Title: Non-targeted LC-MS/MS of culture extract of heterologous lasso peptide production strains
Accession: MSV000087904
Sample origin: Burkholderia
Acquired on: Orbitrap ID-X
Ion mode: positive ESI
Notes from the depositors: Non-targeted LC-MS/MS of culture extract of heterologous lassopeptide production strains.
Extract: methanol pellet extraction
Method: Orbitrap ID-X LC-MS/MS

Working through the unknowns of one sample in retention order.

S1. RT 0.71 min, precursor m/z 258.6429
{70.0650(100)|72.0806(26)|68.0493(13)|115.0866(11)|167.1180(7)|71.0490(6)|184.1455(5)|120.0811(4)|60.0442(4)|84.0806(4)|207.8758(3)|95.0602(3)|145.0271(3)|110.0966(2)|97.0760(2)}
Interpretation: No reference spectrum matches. No formula scored well.

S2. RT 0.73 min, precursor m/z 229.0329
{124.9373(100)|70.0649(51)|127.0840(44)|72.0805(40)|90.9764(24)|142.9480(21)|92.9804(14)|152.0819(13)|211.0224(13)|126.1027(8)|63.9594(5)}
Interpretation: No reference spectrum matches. No formula scored well. Neutral losses: H2O to 211.0224.

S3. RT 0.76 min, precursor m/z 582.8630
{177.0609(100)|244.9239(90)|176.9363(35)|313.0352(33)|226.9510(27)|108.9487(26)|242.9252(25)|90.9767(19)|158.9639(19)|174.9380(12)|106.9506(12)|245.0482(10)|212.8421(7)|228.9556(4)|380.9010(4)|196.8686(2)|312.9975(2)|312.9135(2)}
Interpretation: Reads as inorganic or metal-containing ion.
